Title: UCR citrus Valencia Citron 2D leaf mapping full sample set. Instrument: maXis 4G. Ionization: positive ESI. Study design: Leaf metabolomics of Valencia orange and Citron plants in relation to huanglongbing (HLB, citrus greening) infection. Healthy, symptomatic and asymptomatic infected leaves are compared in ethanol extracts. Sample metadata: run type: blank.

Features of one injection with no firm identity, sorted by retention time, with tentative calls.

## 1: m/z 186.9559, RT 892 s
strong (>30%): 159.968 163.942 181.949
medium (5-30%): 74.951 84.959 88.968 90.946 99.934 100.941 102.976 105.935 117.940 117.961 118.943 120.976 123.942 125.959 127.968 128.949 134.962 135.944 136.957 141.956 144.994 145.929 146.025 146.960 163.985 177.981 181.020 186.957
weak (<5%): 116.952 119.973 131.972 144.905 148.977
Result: Likely inorganic or metal-containing ion.

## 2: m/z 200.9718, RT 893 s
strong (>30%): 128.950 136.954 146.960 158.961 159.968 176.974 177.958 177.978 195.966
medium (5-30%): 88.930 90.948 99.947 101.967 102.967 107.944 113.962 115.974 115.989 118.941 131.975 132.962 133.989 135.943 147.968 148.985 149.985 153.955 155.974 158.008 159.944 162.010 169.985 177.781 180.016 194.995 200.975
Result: Likely inorganic or metal-containing ion.

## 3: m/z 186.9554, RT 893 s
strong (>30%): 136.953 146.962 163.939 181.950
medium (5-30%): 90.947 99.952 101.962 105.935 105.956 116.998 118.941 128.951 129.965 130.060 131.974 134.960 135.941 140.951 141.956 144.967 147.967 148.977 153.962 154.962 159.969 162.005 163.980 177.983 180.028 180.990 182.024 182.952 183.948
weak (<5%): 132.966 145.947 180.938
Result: Likely inorganic or metal-containing ion. This scan alone may not settle the call.

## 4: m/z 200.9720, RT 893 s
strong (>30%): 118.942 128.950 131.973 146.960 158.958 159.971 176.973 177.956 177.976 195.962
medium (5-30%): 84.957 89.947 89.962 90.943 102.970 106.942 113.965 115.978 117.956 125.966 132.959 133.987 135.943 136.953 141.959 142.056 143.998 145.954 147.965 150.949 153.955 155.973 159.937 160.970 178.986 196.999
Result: Tentative composition C9H3ClNaO2+. This scan alone may not settle the call. Much of the strong signal is not assigned to this ion.

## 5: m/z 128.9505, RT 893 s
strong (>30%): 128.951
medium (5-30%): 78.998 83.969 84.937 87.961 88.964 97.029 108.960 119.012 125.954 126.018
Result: C2H3Cl2O2+; most likely C2H2Cl2O2 as [M+H]+. No structure assigned.

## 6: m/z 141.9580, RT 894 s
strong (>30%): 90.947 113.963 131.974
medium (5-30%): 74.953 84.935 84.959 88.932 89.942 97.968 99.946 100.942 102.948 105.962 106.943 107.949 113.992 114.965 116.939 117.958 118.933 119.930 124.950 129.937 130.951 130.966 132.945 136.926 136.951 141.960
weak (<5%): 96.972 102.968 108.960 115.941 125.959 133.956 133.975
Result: Likely inorganic or metal-containing ion.

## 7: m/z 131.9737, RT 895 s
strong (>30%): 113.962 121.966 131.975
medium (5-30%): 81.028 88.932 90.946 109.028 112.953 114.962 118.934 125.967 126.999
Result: Likely inorganic or metal-containing ion.

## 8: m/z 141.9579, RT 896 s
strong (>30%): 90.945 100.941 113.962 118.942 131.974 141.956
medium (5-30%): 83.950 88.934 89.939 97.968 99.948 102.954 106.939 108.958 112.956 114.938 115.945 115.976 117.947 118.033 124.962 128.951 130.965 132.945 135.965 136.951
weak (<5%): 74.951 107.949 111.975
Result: Likely inorganic or metal-containing ion.

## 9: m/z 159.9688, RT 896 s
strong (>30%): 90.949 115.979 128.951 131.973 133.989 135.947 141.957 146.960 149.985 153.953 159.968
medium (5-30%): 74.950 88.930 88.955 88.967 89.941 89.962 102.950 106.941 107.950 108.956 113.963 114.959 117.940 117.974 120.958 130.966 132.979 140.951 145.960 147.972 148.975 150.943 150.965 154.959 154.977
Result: Likely inorganic or metal-containing ion. This scan alone may not settle the call.

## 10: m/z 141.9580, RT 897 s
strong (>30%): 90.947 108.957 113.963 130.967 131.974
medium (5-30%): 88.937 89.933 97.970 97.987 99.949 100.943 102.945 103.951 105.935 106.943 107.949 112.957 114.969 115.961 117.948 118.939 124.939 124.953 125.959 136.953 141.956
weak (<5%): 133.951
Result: Likely inorganic or metal-containing ion.

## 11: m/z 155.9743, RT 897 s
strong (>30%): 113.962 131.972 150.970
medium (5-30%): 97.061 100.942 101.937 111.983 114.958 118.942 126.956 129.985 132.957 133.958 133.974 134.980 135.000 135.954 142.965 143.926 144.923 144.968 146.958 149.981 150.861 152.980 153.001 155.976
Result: Reads as iron adduct ion (FeC4H6NO2+).
